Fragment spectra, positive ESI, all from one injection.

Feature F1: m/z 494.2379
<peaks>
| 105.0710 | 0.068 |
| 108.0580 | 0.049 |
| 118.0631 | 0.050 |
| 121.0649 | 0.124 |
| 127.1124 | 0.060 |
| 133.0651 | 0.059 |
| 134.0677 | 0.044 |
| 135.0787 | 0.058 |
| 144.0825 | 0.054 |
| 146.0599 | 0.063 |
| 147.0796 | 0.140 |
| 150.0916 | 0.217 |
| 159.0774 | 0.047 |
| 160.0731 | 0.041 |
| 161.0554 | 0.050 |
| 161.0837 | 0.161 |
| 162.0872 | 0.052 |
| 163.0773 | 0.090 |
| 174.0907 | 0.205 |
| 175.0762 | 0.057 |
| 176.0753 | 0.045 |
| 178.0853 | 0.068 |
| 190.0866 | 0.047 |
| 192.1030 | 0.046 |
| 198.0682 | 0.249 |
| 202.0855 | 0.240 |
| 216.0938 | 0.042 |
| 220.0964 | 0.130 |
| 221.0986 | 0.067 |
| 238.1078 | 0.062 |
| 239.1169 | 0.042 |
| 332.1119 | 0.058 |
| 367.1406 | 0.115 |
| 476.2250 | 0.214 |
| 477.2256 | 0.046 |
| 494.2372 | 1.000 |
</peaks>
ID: Best ion formula, uncertain: C25H36NO9+. Retention 3.3 min.
Peak formulas, by exact mass: 108.0580: C7H8O+•; 121.0649: C8H9O+; 127.1124: C8H15O+; 133.0651: C9H9O+; 146.0599: C9H8NO+; 147.0796: C10H11O+; 150.0916: C9H12NO+; 161.0837: C10H11NO+•; 174.0907: C11H12NO+; 175.0762: C11H11O2+; 178.0853: C10H12NO2+; 190.0866: C11H12NO2+; 192.1030: C11H14NO2+; 198.0682: C13H10O2+•; 202.0855: C12H12NO2+; 216.0938: C17H12+•; 220.0964: C12H14NO3+; 238.1078: C12H16NO4+; 332.1119: C17H18NO6+; 367.1406: C18H23O8+; 476.2250: C25H34NO8+ (H2O lost); 494.2372: C25H36NO9+ (precursor)

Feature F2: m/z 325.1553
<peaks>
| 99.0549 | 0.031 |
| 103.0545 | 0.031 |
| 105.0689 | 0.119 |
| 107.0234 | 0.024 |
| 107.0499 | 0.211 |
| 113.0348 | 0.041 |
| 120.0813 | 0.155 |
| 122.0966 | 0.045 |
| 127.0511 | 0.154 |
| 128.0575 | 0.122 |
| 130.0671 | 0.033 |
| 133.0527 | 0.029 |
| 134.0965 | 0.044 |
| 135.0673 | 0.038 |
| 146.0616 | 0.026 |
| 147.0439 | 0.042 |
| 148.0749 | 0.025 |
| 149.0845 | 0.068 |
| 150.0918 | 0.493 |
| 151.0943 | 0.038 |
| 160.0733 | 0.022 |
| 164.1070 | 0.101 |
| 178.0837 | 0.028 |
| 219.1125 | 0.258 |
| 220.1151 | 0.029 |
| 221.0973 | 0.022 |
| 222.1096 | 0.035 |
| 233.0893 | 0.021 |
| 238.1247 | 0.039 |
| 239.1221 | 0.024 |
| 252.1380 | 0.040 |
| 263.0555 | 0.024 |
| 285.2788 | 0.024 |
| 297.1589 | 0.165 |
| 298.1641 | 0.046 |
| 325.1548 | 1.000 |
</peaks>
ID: Likely formula C19H20N2O3 ([M+H]+, ion C19H21N2O3+). A better scan would help confirm this. Retention 2.8 min.
Structure candidates for C19H20N2O3 [M+H]+, most likely first: Cyclo(Phenylalanyl-N-methyltyrosyl), CN1C(=O)C(Cc2ccccc2)NC(=O)C1Cc1ccc(O)cc1 11%; something else 89%
Peak formulas, by exact mass: 99.0549: C4H7N2O+; 103.0545: C8H7+; 105.0689: C8H9+; 107.0234: C5H3N2O+; 107.0499: C7H7O+; 113.0348: C4H5N2O2+; 120.0813: C8H10N+; 122.0966: C8H12N+; 127.0511: C5H7N2O2+; 134.0965: C9H12N+; 147.0439: C9H7O2+; 148.0749: C9H10NO+; 149.0845: C9H11NO+•; 150.0918: C9H12NO+; 164.1070: C10H14NO+; 219.1125: C12H15N2O2+; 221.0973: C16H13O+; 252.1380: C17H18NO+ (C2H3NO2 lost); 297.1589: C18H21N2O2+ (CO lost); 325.1548: C19H21N2O3+ (precursor)

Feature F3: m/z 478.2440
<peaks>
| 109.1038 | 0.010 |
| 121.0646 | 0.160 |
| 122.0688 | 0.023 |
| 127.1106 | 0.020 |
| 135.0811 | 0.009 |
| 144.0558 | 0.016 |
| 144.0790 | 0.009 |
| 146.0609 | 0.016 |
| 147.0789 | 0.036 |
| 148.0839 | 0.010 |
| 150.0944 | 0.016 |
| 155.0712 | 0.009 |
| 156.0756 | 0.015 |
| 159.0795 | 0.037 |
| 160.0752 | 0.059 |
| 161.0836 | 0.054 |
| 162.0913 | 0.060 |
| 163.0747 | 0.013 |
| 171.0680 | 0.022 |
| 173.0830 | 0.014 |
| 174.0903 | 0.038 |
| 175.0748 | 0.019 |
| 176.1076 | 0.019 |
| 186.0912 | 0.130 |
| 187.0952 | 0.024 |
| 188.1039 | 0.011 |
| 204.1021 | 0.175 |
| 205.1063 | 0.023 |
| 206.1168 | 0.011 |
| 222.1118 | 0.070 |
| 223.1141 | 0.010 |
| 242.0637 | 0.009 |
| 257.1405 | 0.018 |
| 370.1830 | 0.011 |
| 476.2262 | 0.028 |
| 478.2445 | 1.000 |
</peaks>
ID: Best ion formula, uncertain: C25H36NO8+. Retention 3.3 min.
Peak formulas, by exact mass: 121.0646: C8H9O+; 127.1106: C8H15O+; 135.0811: C9H11O+; 146.0609: C9H8NO+; 155.0712: C8H11O3+; 159.0795: C11H11O+; 160.0752: C10H10NO+; 161.0836: C10H11NO+•; 162.0913: C10H12NO+; 163.0747: C10H11O2+; 171.0680: C11H9NO+•; 174.0903: C11H12NO+; 175.0748: C11H11O2+; 176.1076: C11H14NO+; 186.0912: C12H12NO+; 204.1021: C12H14NO2+; 206.1168: C12H16NO2+; 222.1118: C12H16NO3+; 257.1405: C16H19NO2+•; 478.2445: C25H36NO8+ (precursor)

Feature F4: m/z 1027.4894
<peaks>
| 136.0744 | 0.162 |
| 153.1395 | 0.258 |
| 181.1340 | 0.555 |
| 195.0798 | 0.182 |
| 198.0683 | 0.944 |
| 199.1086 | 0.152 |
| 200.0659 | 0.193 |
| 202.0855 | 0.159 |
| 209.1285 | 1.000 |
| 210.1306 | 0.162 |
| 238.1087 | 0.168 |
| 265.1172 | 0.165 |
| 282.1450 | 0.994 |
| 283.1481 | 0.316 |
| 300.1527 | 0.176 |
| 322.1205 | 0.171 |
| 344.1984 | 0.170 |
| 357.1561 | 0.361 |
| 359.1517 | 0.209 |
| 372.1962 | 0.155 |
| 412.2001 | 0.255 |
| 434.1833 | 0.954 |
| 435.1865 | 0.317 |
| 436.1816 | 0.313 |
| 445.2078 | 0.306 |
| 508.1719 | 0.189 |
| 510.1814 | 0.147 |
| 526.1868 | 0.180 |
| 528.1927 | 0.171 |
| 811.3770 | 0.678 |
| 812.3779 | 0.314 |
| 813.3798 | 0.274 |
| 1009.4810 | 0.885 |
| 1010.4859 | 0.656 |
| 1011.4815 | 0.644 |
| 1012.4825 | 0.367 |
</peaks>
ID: Losses from the precursor: H2O to 1009.4810. Fragments with one fitting formula: 153.1395 C9H17N2+. No confident formula. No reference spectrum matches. Retention 3.3 min.

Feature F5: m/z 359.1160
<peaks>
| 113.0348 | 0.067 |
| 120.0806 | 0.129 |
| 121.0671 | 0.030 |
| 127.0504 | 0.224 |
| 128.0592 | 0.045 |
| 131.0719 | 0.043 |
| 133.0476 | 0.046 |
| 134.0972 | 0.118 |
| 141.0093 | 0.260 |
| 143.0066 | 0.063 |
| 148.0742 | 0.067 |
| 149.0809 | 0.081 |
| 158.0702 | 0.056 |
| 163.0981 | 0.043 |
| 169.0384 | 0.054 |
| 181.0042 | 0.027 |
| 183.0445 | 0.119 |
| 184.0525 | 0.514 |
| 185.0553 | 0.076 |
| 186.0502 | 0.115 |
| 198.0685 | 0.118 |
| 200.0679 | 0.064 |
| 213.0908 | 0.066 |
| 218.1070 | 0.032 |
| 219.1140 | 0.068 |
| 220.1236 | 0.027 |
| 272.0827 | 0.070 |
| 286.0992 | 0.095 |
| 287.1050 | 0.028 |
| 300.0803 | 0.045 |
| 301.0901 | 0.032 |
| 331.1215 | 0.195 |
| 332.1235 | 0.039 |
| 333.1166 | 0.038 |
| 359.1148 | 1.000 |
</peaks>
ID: Best ion formula, uncertain: C19H20ClN2O3+. Retention 2.9 min.
Peak formulas, by exact mass: 113.0348: C4H5N2O2+; 120.0806: C8H10N+; 127.0504: C5H7N2O2+; 134.0972: C9H12N+; 141.0093: C7H6ClO+; 181.0042: C9H6ClO2+; 183.0445: C12H7O2+; 184.0525: C9H11ClNO+; 198.0685: C10H13ClNO+; 213.0908: C14H13O2+; 219.1140: C12H15N2O2+; 272.0827: C16H15ClNO+ (C3H5NO2 lost); 286.0992: C17H17ClNO+ (C2H3NO2 lost); 300.0803: C17H15ClNO2+ (C2H5NO lost); 331.1215: C18H20ClN2O2+ (CO lost); 359.1148: C19H20ClN2O3+ (precursor)

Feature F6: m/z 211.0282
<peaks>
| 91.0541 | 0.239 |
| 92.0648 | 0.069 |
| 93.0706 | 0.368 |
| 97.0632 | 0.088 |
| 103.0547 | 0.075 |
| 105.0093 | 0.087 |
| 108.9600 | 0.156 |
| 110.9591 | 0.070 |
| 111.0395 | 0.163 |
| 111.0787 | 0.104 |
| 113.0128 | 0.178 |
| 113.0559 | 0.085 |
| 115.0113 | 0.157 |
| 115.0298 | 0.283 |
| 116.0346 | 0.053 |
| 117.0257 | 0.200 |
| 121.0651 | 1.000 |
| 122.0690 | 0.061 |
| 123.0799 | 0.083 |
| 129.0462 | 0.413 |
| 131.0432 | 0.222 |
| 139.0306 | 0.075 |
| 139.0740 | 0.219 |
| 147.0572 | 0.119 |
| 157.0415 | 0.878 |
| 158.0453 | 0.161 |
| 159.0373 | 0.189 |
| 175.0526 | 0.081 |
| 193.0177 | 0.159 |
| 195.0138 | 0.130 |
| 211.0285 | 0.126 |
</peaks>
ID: Likely formula C8H12Cl2O2 ([M+H]+, ion C8H13Cl2O2+). Retention 3.6 min.

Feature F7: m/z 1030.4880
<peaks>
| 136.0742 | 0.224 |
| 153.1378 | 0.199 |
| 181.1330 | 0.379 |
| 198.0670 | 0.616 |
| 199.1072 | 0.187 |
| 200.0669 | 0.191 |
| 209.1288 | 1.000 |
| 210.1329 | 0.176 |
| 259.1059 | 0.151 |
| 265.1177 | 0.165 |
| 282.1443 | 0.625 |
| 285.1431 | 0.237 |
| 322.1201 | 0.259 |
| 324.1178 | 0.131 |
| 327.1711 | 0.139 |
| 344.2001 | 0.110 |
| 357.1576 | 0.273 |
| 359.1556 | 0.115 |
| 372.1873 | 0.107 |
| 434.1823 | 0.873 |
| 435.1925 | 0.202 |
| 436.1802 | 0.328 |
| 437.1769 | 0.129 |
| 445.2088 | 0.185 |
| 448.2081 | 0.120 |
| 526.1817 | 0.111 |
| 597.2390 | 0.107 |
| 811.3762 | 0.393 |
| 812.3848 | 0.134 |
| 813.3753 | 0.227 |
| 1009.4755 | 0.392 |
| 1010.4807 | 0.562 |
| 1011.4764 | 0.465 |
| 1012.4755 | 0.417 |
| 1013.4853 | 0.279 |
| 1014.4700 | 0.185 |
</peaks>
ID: Losses from the precursor: H2O to 1012.4755, HF to 1010.4807. Fragments with one fitting formula: 153.1378 C9H17N2+. No confident formula. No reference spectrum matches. Retention 3.2 min.

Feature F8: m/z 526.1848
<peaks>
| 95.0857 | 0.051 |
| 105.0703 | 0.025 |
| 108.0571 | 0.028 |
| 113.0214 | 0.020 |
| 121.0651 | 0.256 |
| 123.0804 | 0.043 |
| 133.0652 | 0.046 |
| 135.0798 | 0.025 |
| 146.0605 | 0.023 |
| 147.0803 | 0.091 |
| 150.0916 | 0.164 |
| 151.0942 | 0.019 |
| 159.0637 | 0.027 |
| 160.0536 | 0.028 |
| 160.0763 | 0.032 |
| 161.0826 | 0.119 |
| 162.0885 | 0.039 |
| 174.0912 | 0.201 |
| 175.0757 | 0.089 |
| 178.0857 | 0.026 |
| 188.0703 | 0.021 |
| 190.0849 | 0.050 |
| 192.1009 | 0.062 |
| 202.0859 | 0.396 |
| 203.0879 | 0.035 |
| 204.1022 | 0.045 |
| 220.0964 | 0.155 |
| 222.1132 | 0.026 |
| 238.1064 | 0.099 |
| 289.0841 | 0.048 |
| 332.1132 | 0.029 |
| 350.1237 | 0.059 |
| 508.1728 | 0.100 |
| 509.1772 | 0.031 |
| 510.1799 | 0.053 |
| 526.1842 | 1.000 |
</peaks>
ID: Losses from the precursor: H2O to 508.1728. Fragments with one fitting formula: 150.0916 C9H12NO+, 121.0651 C8H9O+, 105.0703 C8H9+, 95.0857 C7H11+. Tentative formulas, best first: C31H28NO7+ (96% of fragment height); C29H29NNaO7+ (96% of fragment height). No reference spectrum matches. Retention 3.2 min.

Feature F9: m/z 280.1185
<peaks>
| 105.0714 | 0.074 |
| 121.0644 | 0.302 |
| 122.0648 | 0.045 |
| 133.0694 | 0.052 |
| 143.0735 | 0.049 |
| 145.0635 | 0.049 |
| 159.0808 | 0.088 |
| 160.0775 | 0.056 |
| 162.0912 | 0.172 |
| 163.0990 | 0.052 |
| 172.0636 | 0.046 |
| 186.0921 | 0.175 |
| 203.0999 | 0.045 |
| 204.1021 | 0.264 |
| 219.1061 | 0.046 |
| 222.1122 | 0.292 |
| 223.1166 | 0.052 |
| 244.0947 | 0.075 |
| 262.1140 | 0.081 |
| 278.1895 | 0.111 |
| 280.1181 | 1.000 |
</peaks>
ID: Best ion formula, uncertain: C14H18NO5+. Retention 2.7 min.
Structure candidates for C14H17NO5 [M+H]+, most likely first: C=C1C(O)C2(C(=O)N1OC)C(=CCC)C=CC(=O)C2O 35%; COC(=O)C1CN(C(=O)O)CC1c1ccc(OC)cc1 6%; something else 59%
Peak formulas, by exact mass: 121.0644: C8H9O+; 143.0735: C10H9N+•; 159.0808: C11H11O+; 162.0912: C10H12NO+; 163.0990: C10H13NO+•; 186.0921: C12H12NO+ (C2H6O4 lost); 204.1021: C12H14NO2+ (C2H4O3 lost); 222.1122: C12H16NO3+ (C2H2O2 lost); 280.1181: C14H18NO5+ (precursor)

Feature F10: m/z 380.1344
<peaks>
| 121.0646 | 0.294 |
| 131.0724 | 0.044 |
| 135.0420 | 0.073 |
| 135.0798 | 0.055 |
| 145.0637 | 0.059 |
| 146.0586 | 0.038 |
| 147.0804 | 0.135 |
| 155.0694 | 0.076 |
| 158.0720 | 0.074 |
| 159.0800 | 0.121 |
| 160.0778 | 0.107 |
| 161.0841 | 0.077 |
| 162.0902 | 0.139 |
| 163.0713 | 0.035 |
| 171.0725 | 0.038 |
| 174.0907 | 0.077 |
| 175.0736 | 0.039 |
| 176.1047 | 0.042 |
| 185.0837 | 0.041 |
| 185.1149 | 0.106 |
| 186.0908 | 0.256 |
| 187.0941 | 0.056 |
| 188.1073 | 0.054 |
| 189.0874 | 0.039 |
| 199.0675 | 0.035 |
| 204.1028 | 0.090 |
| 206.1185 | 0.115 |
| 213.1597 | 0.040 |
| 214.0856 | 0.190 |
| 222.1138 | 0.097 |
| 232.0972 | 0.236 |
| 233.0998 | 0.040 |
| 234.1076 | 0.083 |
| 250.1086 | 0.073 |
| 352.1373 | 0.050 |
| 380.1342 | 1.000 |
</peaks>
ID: Losses from the precursor: CO to 352.1373, C6H8O6 to 204.1028. No confident formula. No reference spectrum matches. Retention 2.7 min.

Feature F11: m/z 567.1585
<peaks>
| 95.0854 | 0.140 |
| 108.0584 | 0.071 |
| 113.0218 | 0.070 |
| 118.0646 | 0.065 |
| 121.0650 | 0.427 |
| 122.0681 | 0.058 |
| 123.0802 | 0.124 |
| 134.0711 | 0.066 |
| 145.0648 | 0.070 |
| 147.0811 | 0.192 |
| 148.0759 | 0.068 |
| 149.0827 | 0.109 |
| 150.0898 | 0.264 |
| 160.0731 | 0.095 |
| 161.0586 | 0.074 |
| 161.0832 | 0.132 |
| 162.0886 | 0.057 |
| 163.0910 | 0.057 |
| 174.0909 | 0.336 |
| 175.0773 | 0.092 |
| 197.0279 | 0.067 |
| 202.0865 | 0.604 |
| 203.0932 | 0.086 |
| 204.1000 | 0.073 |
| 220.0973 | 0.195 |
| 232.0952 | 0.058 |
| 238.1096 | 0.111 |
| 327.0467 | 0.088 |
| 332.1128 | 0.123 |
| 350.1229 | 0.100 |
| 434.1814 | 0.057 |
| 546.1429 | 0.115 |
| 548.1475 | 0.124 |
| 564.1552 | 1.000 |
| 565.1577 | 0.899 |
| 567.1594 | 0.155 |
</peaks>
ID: Fragments with one fitting formula: 118.0646 C8H8N+, 95.0854 C7H11+. No confident formula. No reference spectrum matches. Retention 3.4 min.

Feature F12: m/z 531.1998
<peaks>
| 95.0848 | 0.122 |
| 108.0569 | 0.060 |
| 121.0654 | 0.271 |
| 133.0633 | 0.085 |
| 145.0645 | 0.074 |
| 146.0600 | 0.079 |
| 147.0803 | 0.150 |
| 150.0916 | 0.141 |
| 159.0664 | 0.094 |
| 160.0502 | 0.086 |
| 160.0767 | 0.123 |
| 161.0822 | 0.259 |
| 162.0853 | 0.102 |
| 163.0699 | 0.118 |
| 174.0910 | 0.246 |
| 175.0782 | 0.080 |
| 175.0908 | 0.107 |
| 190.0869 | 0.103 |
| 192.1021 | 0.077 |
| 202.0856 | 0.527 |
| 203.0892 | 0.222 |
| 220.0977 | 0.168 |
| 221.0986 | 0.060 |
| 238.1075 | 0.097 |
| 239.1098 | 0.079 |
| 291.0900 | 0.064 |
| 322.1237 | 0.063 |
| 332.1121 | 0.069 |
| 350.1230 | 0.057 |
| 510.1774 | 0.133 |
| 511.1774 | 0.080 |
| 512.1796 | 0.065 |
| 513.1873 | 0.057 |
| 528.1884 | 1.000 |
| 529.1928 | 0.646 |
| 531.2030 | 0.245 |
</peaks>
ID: Fragments with one fitting formula: 121.0654 C8H9O+, 95.0848 C7H11+. No confident formula. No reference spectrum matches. Retention 3.3 min.

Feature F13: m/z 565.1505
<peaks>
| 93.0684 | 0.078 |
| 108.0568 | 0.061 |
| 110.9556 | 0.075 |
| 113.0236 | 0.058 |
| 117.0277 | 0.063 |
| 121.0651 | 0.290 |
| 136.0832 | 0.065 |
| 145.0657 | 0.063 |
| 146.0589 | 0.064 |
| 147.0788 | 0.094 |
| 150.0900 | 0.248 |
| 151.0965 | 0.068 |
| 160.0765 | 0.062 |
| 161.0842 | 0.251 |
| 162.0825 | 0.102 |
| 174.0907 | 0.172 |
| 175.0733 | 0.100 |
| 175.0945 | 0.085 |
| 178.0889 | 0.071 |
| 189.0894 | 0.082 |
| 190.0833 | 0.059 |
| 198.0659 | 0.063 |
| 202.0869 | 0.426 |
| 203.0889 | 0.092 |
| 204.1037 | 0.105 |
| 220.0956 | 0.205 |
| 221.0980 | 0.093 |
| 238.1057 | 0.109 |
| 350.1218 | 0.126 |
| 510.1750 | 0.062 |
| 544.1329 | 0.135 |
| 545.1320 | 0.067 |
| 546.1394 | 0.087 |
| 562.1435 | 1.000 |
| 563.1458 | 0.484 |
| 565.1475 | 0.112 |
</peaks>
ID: Fragments with one fitting formula: 121.0651 C8H9O+, 113.0236 C5H5O3+. No confident formula. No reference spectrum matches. Retention 3.6 min.

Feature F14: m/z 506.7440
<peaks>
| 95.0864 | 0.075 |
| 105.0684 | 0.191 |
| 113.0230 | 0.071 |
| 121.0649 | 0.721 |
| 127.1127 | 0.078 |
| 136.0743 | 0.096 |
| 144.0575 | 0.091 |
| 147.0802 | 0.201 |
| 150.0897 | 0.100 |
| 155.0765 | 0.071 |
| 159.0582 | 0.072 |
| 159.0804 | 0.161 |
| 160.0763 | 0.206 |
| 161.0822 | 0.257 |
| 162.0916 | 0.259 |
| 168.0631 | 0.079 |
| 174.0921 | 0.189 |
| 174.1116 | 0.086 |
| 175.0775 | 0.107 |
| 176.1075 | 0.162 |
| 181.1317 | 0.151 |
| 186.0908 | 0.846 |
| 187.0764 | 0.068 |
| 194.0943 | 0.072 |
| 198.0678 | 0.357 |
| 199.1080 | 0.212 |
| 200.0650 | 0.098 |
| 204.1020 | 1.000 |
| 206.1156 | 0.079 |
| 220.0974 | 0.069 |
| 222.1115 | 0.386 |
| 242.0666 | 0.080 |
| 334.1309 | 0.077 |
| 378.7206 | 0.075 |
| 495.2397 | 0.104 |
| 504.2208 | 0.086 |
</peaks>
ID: Fragments with one fitting formula: 127.1127 C8H15O+, 113.0230 C5H5O3+, 95.0864 C7H11+. No confident formula. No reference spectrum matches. Retention 3.2 min.

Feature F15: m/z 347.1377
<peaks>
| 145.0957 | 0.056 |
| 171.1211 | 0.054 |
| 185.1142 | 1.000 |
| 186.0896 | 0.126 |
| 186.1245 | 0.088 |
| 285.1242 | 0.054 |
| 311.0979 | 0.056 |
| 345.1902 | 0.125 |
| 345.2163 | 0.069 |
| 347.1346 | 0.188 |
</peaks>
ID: Best ion formula, uncertain: C19H20N2NaO3+. Another ion of the same compound would help confirm this. Retention 2.8 min.

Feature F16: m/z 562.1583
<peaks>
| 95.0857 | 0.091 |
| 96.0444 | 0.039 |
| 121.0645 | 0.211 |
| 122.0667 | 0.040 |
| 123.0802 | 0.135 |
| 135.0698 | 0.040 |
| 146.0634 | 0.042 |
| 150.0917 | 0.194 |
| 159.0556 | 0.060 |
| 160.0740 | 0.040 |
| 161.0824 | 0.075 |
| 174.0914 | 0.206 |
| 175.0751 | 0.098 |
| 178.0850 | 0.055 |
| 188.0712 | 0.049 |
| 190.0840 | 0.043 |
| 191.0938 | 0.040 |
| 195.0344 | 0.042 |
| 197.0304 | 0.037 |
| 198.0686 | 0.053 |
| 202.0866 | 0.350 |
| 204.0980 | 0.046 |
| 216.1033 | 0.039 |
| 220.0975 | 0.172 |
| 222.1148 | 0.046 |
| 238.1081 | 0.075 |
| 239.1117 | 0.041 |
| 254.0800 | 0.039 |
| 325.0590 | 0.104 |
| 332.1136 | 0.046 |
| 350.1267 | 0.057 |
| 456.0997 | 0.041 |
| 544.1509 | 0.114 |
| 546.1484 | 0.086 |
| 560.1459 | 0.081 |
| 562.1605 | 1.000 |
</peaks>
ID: Fragments with one fitting formula: 150.0917 C9H12NO+, 95.0857 C7H11+. Tentative formulas, best first: C23H32NO13S+ (92% of fragment height); C30H25N3NaO7+ (95% of fragment height). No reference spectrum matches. Retention 3.3 min.

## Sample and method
Organism or sample type: Cyanobacteria
MS platform: maXis
Data set: Cyanobacteria Plate 32 33 34
MassIVE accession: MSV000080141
